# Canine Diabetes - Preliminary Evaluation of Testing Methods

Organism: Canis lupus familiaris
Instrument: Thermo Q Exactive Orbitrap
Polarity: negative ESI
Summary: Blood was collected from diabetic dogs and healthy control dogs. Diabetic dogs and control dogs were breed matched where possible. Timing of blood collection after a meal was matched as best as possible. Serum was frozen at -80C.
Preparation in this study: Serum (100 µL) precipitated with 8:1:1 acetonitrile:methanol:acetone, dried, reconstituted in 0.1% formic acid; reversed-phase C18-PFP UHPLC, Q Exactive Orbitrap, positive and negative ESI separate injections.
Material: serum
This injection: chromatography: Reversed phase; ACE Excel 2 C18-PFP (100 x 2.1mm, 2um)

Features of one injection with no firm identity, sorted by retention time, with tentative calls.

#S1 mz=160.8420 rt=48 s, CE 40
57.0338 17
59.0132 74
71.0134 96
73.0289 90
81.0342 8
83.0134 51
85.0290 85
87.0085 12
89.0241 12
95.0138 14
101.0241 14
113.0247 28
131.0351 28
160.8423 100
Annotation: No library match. No formula scored well. The spectrum may be mixed.

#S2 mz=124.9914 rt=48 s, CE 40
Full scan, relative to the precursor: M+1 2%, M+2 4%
78.9186 1
79.9569 51
94.9805 40 CH3O3S- (loss of CH2O)
106.9808 10 C2H3O3S- (loss of H2O)
122.9759 2
124.9918 100 precursor
Annotation: Likely Isethionic acid, O=S(=O)(O)CCO (C2H6O4S, [M-H]-). Class: Organic sulfonic acids and derivatives. (p = 0.88).
Possible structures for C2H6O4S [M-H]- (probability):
- Isethionic acid, O=S(=O)(O)CCO: 0.88
- not listed: 0.12

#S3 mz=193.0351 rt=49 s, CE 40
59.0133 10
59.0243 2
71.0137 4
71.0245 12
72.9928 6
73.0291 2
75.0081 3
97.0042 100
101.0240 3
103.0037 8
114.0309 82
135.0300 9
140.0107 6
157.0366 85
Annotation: Tentative composition C6H9O7-. The spectrum may be mixed.

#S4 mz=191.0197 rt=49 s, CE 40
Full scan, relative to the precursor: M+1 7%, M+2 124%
55.0182 5 C3H3O- (loss of C3H4O6)
57.0338 55 C3H5O- (loss of C3H2O6)
67.0183 34 C4H3O- (loss of C2H4O6)
71.0134 100 C3H3O2- (loss of C3H4O5)
85.0291 24 C4H5O2- (loss of C2H2O5)
87.0085 5 C3H3O3- (loss of C3H4O4)
99.0085 76 C4H3O3- (loss of C2H4O4)
111.0089 3
129.0194 60 C5H5O4- (loss of CH2O3)
191.0197 2 precursor
Annotation: [M-H]- of C6H8O7; best candidate, uncertain: Citric acid, O=C(O)CC(O)(CC(=O)O)C(=O)O. (p = 0.65).
Possible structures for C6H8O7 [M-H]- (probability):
- Citric acid, O=C(O)CC(O)(CC(=O)O)C(=O)O: 0.65
- Glucaro-1,4-lactone, O=C1OC(C(O)C(=O)O)C(O)C1O: 0.05
- not listed: 0.30

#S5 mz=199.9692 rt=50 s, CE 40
60.9926 20 CHO3- (loss of C2H5NO2S2)
74.0064 25 C2H4NS- (loss of CH2O5S)
80.9650 45 HO3S- (loss of C3H5NO2S)
81.0034 3
82.9536 53
88.9877 69 C2HO4- (loss of CH5NOS2)
110.9700 100
112.9373 6 HO3S2- (loss of C3H5NO2)
120.0129 12 C3H6NO2S- (loss of SO3)
136.0071 16 C3H6NO3S- (loss of O2S)
162.8389 19
164.8358 7
199.9698 5 precursor
Annotation: The ion is C3H6NO5S2-. Class: Carboxylic acids and derivatives. (p = 0.99)

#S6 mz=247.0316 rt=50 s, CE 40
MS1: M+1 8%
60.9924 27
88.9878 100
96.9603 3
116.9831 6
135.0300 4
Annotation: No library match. Ranked ion formulas (unconfirmed): C6H15O6S2- (score 0.21, explains 48%).

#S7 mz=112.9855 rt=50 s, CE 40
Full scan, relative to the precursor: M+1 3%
68.9952 100 CF3- (loss of CO2)
85.0291 7
112.9857 4 precursor
Annotation: Likely Trifluoroacetic acid, O=C(O)C(F)(F)F (C2HF3O2, [M-H]-). Class: Carboxylic acids and derivatives. (p = 0.82).
Possible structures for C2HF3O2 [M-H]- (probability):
- Trifluoroacetic acid, O=C(O)C(F)(F)F: 0.82
- not listed: 0.18

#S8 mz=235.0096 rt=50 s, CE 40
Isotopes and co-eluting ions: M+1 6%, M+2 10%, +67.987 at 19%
59.0132 14 C2H3O2- (loss of C5H4O7)
71.0135 8 C3H3O2- (loss of C4H4O7)
72.9927 58 C2HO3- (loss of C5H6O6)
75.0082 93 C2H3O3- (loss of C5H4O6)
79.9570 14
80.9649 56
89.0243 7 C3H5O3- (loss of C4H2O6)
96.9600 8
115.9369 6
116.9831 100 C3HO5- (loss of C4H6O4)
135.0302 46 C4H7O5- (loss of C3O4)
138.9297 7
162.8934 11
Annotation: Tentative composition C7H7O9-. (p = 0.61)

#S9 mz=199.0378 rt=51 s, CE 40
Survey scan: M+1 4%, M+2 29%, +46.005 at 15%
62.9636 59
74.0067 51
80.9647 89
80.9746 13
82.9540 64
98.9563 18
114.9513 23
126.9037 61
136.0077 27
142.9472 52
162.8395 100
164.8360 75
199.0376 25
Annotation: Reads as inorganic or metal-containing ion. (p = 0.80)

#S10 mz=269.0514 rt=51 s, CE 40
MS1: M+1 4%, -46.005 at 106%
60.9924 26 CHO3-
61.9877 2
84.0090 3
87.0561 8
88.9876 100 C2HO4- (loss of C6H12O6)
96.9600 2
105.0192 6 C3H5O4- (loss of C5H8O6)
110.9699 3
115.0517 14
125.0358 8
135.0300 2
143.0463 34
179.0563 3
233.0776 7
Annotation: The ion is C8H13O10-. This scan alone may not settle the call. (p = 0.94)

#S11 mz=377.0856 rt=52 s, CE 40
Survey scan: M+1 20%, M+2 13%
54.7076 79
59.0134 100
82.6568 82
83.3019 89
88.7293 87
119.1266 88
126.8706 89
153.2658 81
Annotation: Tentative composition C11H22O12P-. Much of the strong signal is not assigned to this ion.

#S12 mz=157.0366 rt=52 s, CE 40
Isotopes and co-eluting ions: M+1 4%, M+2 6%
59.0244 15
60.9924 13 CHO3- (loss of C3H4N4)
71.0135 3
71.0246 22 C2H3N2O- (loss of C2H2N2O2)
72.9928 13 C2HO3- (loss of C2H4N4)
84.9902 16
88.9877 67
96.9600 24
97.0042 100 C3HN2O2- (loss of CH4N2O)
99.0062 4
101.9958 4
114.0310 74 C3H4N3O2- (loss of HNCO)
128.9009 18
157.0368 4 precursor
Annotation: [M-H]- of C4H6N4O3; best candidate, uncertain: Allantoin, NC(=O)NC1N=C(O)N=C1O. (p = 0.51).
Possible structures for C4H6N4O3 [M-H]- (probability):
- Allantoin, NC(=O)NC1N=C(O)N=C1O: 0.51
- 6-amino-5-nitroso-1,3-diazinane-2,4-dione, NC1NC(=O)NC(=O)C1N=O: 0.04
- (5-hydroxy-2-oxo-1H-imidazol-3-yl)urea, NC(=O)Nn1cc(O)[nH]c1=O: 0.03
- not listed: 0.42

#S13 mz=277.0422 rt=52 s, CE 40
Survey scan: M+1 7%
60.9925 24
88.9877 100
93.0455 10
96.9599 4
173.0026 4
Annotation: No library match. Ranked ion formulas (unconfirmed): C7H9N4O8- (score 0.19, explains 49%).

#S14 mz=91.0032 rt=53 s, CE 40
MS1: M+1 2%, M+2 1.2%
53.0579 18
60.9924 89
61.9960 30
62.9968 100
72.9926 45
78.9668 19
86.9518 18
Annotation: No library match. No formula scored well. Mass differences fit H2O to 72.9926, CH2O to 60.9924.

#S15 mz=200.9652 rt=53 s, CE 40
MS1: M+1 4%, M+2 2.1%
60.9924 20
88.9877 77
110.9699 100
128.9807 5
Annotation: Reads as inorganic or metal-containing ion. (p = 0.80)

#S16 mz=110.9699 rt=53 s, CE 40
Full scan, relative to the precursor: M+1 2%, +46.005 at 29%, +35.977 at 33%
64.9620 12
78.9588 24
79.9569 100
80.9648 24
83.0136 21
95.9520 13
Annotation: Reads as inorganic or metal-containing ion. (p = 0.80)

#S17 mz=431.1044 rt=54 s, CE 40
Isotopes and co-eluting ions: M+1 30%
53.0151 6
60.9926 10 CHO3-
88.9877 100 C2HO4-
369.7185 6
Annotation: Tentative composition C14H23O15-. (p = 0.60)

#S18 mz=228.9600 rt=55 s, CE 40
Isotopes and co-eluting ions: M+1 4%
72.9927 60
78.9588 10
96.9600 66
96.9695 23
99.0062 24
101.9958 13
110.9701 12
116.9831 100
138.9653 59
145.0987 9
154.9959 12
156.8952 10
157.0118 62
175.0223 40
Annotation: Reads as inorganic or metal-containing ion. This scan alone may not settle the call. (p = 0.78)

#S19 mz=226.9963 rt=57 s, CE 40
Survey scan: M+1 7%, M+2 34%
57.0338 6 C3H5O- (loss of C3H3ClO6)
59.0131 20 C2H3O2- (loss of C4H5ClO5)
71.0134 38 C3H3O2- (loss of C3H5ClO5)
83.0135 13 C4H3O2- (loss of C2H5ClO5)
85.0291 6 C4H5O2- (loss of C2H3ClO5)
87.0084 6 C3H3O3- (loss of C3H5ClO4)
99.0085 58 C4H3O3- (loss of C2H5ClO4)
111.0090 20 C5H3O3- (loss of CH5ClO4)
112.9883 100 C4HO4- (loss of C2H7ClO3)
115.0039 5 C4H3O4- (loss of C2H5ClO3)
129.0193 9 C5H5O4- (loss of CH3ClO3)
142.9989 8 C5H3O5- (loss of CH5ClO2)
152.9180 8
173.0098 9 C6H5O6- (loss of H3ClO)
Annotation: C6H8ClO7-; most likely C6H8O7 as [M+Cl]-. No structure assigned. This ion alone may not settle the call. (p = 0.88)

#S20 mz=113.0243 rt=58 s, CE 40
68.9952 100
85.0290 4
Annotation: C5H5O3-; most likely C5H6O3 as [M-H]-. No structure assigned. Much of the strong signal is not assigned to this ion. The spectrum may be mixed.

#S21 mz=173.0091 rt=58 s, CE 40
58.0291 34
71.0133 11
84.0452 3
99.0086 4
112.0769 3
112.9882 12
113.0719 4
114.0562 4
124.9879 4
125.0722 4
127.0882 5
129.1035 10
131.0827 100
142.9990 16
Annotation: The ion is C6H5O6-. Much of the strong signal is not assigned to this ion. The spectrum may be mixed.

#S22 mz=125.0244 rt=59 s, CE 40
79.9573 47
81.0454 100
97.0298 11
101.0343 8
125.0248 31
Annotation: C6H5O3-; most likely C6H6O3 as [M-H]-. No structure assigned. Much of the strong signal is not assigned to this ion.

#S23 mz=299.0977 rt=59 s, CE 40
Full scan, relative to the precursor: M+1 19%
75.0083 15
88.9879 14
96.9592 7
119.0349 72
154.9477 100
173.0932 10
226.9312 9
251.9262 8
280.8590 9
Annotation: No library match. No formula scored well. Mass differences fit C6H12O6 to 119.0349.

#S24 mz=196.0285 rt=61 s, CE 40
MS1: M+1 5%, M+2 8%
59.0131 4 C2H3O2- (loss of C3H7NO3S)
79.9569 31
80.9649 17 HO3S- (loss of C5H9NO2)
96.9600 4 HO4S- (loss of C5H9NO)
106.9809 19 C2H3O3S- (loss of C3H7NO2)
114.9518 17
124.0078 64 C2H6NO3S- (loss of C3H4O2)
140.9512 3
152.0024 21 C3H6NO4S- (loss of C2H4O)
152.8949 15
160.8422 100
168.9260 5
196.0281 60 precursor
Annotation: C5H10NO5S-; most likely C5H11NO5S as [M-H]-. No structure assigned. Class: Organic sulfonic acids and derivatives. This scan alone may not settle the call. (p = 0.93).
Possible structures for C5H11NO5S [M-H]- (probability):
- 2-(2-hydroxypropanoylamino)ethanesulfonic acid, CC(O)C(=O)NCCS(=O)(=O)O (in silico): 0.21
- not listed: 0.79

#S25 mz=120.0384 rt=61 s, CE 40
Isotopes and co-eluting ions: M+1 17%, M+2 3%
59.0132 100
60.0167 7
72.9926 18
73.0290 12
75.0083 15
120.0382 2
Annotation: Tentatively 4-Deoxythreonic acid, CC(O)C(O)C(=O)O or a related isomer (C4H8O4, [M-H]-). The selected precursor is its M+1 isotope peak. (p = 0.67)

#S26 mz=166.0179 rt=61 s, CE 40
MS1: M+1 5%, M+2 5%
58.0292 2
79.9569 86
80.9649 11 HO3S- (loss of C4H7NO)
96.9599 8 HO4S- (loss of C4H7N)
100.0405 5 C4H6NO2- (loss of H2O2S)
102.0559 6 C4H8NO2- (loss of O2S)
106.9807 27 C2H3O3S- (loss of C2H5NO)
124.0078 9 C2H6NO3S- (loss of C2H2O)
138.9296 4
166.0182 100 precursor
Annotation: [M-H]- of C4H9NO4S; best candidate, uncertain: N-Acetyltaurine, CC(=O)NCCS(=O)(=O)O. Class: Organic sulfonic acids and derivatives. (p = 0.70).
Possible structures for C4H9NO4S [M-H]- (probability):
- N-Acetyltaurine, CC(=O)NCCS(=O)(=O)O: 0.70
- not listed: 0.30

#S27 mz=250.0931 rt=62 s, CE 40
54.9419 12
60.9924 20 CHO3- (loss of C8H15NO4)
88.9876 100 C2HO4- (loss of C7H15NO3)
92.0799 13
122.8956 13
Annotation: Tentative composition C9H16NO7-. (p = 0.90).
Possible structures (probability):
- Muramic acid, CC(OC1C(N)C(O)OC(CO)C1O)C(=O)O as [M-H]-: 0.33
- 2-(Acetylamino)-2,6-Dideoxy-Alpha-Galactopyranose, CC(=O)NC1C(O)OC(C)C(O)C1O as [M+HCOO]-: 0.03
- not listed: 0.64

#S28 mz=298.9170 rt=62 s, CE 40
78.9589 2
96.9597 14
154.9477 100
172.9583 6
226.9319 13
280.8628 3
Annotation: Reads as inorganic or metal-containing ion. (p = 0.80)

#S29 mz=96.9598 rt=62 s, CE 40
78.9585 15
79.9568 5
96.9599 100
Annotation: The ion is HO4S-. May be an in-source fragment.
